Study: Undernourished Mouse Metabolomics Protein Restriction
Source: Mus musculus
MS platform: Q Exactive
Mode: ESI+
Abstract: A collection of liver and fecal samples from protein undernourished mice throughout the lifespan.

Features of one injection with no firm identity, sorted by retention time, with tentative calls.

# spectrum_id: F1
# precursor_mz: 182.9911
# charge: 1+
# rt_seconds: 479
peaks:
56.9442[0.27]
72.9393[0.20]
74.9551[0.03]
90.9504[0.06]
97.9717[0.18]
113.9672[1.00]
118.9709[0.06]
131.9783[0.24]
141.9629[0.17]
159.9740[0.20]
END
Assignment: Likely inorganic or metal-containing ion.

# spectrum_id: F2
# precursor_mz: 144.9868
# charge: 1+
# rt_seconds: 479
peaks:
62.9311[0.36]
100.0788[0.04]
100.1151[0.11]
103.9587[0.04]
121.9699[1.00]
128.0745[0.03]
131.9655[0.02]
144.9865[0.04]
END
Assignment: Likely inorganic or metal-containing ion.

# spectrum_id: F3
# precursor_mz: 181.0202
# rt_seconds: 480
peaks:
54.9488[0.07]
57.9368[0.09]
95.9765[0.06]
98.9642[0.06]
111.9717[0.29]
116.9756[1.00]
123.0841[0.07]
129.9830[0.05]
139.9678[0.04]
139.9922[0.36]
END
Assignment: Likely inorganic or metal-containing ion.

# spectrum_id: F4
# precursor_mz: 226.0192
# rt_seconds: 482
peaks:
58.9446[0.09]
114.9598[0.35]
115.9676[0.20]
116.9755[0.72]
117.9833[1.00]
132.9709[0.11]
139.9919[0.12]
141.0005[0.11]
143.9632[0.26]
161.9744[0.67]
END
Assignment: Likely inorganic or metal-containing ion.

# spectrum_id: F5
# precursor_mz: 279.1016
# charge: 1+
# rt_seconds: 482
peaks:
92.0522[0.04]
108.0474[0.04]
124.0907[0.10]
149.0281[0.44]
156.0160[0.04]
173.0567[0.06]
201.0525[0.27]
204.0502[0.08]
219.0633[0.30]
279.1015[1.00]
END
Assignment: Tentative composition C10H19N2O5S+. This spectrum alone may not be enough to confirm it.

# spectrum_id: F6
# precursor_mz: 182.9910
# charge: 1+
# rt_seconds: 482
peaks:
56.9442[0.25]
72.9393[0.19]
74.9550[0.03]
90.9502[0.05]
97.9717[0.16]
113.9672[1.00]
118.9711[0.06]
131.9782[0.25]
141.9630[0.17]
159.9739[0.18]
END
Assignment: Likely inorganic or metal-containing ion.

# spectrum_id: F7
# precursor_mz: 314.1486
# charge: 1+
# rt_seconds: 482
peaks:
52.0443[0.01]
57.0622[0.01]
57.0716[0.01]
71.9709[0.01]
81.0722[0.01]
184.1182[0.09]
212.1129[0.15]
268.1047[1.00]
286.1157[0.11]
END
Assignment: Precursor loses C2H4 to 286.1157. Tentative formulas, best first: C15H19F3N3O+ (79% of fragment height). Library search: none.

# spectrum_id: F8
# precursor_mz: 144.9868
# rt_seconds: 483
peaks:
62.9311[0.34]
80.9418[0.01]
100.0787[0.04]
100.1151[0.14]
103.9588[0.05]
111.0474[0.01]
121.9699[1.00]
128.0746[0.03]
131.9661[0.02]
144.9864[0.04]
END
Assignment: Likely inorganic or metal-containing ion.

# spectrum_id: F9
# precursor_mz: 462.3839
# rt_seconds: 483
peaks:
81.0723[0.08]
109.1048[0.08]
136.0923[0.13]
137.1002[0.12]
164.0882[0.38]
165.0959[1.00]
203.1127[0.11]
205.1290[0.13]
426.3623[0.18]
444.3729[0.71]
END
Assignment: Precursor loses H2O to 444.3729, 2 H2O to 426.3623. Formula: undetermined. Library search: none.

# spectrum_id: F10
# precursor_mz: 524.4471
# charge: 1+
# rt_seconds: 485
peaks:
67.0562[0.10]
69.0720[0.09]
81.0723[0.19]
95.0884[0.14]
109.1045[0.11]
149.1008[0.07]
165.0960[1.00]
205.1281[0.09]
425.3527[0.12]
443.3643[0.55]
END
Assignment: Tentative composition C33H59NNaO2+. Another ion of the same compound would help confirm this. Much of the strong signal is not assigned to this ion.

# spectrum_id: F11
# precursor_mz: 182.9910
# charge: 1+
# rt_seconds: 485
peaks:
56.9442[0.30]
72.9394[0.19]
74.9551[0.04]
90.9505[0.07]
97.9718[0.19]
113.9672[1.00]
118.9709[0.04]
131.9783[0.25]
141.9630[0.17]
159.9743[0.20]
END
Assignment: Likely inorganic or metal-containing ion.

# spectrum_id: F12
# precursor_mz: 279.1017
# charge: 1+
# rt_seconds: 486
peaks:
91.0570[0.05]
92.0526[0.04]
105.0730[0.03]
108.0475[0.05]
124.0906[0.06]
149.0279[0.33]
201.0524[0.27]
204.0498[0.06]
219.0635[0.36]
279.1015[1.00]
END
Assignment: Tentative composition C10H19N2O5S+. This spectrum alone may not be enough to confirm it.

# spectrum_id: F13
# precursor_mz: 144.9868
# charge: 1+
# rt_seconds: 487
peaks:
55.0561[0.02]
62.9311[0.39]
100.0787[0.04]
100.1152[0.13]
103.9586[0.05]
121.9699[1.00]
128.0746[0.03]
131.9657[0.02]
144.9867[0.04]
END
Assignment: Likely inorganic or metal-containing ion.

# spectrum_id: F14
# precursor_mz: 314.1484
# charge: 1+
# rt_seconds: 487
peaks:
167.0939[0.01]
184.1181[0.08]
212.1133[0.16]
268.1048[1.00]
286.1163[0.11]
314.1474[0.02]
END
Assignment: Precursor loses C2H4 to 286.1163, C2H6O to 268.1048. Formula: undetermined. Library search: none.

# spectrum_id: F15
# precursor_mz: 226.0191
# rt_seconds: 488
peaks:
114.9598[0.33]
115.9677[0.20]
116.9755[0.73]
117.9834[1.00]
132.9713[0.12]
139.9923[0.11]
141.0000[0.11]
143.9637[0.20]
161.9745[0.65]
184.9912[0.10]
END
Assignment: Likely inorganic or metal-containing ion.

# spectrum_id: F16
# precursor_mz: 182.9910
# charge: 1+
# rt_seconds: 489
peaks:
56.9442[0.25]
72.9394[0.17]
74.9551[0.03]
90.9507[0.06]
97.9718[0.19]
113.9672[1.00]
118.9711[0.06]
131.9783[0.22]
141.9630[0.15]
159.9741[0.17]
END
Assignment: Likely inorganic or metal-containing ion.

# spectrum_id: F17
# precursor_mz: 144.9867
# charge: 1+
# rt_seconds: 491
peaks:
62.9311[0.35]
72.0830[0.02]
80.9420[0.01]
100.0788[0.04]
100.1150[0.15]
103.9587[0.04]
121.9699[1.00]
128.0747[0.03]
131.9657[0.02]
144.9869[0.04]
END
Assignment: Likely inorganic or metal-containing ion.

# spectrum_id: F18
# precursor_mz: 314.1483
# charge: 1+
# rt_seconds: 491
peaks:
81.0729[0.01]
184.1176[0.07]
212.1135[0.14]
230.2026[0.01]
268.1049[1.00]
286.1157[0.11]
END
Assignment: Precursor loses C2H4 to 286.1157, C2H6O to 268.1049. Formula: undetermined. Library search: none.

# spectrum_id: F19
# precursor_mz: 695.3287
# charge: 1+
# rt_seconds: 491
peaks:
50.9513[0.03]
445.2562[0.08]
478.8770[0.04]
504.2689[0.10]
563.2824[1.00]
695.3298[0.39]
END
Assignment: Precursor loses C5H8O4 to 563.2824. Tentative formulas, best first: C35H51O14+ (81% of fragment height). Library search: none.

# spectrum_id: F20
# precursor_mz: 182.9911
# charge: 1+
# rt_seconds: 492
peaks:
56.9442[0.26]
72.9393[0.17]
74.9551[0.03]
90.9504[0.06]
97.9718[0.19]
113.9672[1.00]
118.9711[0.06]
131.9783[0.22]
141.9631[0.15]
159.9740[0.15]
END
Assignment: Likely inorganic or metal-containing ion.

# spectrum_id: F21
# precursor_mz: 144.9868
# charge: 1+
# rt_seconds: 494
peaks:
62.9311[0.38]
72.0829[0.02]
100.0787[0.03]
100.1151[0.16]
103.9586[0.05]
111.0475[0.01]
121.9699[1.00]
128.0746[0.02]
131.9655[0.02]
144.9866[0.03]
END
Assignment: Likely inorganic or metal-containing ion.

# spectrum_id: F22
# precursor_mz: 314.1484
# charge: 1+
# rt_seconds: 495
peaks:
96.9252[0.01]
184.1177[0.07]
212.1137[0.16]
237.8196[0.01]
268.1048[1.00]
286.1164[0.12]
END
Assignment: Precursor loses C2H4 to 286.1164, C2H6O to 268.1048. Formula: undetermined. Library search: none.

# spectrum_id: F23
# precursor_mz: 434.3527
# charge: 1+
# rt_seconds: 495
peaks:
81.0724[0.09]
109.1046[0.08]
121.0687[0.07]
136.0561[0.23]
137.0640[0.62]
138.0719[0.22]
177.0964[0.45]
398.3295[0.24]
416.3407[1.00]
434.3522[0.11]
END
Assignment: Precursor loses H2O to 416.3407, 2 H2O to 398.3295. Formula: undetermined. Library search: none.

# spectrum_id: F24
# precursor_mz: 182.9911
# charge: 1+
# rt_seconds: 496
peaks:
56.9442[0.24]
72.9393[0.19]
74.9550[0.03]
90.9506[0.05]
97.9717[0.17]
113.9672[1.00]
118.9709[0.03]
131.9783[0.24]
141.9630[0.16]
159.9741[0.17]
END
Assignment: Likely inorganic or metal-containing ion.

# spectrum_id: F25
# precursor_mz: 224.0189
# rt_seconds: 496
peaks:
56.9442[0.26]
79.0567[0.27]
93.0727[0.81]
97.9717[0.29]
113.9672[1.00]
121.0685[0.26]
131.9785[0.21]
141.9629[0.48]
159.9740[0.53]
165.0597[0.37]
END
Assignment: Tentative composition C10H10NOS2+. This spectrum alone may not be enough to confirm it. Much of the strong signal is not assigned to this ion.

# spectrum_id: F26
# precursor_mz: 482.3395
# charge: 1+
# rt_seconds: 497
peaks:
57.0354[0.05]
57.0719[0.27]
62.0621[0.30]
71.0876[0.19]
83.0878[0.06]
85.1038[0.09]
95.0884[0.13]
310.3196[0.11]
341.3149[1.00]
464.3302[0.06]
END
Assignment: Tentative formulas, best first: C29H44N3O3+ (32% of fragment height). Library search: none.

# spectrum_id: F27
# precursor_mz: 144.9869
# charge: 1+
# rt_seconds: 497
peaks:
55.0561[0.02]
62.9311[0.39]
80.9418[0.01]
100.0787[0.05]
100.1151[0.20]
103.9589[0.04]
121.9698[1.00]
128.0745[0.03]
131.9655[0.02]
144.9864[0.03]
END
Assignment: Likely inorganic or metal-containing ion.

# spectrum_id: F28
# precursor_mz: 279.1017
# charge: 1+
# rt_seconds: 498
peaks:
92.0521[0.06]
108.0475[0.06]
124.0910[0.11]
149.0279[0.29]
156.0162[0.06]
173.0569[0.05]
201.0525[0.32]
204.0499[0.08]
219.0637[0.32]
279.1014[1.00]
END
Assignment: Tentative composition C18H15O3+. This scan alone may not settle the call. Much of the strong signal is not assigned to this ion.

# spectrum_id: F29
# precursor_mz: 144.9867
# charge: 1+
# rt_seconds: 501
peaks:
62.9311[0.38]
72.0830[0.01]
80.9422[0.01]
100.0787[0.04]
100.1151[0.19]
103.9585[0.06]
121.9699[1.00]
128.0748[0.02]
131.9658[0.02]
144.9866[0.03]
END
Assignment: Likely inorganic or metal-containing ion.

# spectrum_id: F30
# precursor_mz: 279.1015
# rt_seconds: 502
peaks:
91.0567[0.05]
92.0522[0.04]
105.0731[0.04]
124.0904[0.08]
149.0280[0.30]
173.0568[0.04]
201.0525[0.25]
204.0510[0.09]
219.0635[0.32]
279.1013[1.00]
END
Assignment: Tentative composition C18H15O3+. This scan alone may not settle the call.

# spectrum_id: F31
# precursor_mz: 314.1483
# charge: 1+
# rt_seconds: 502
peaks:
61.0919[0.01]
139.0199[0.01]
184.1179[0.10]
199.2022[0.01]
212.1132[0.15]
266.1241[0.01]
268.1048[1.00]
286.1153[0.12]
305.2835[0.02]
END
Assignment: Precursor loses C2H4 to 286.1153, C2H6O to 268.1048. Formula: undetermined. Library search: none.

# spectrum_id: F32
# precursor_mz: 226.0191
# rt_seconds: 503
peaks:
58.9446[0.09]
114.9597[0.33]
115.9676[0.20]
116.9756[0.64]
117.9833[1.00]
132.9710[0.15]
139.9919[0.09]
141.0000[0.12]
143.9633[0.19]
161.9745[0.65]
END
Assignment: Likely inorganic or metal-containing ion.

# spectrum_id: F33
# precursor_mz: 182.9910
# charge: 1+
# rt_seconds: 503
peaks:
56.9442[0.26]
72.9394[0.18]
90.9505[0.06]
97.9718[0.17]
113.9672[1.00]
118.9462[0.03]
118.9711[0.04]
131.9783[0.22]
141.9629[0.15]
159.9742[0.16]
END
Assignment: Likely inorganic or metal-containing ion.

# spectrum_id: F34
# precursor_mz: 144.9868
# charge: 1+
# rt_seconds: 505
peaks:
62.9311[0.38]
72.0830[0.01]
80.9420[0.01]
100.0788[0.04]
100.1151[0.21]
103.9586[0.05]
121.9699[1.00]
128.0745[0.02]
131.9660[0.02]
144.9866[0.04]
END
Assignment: Likely inorganic or metal-containing ion.
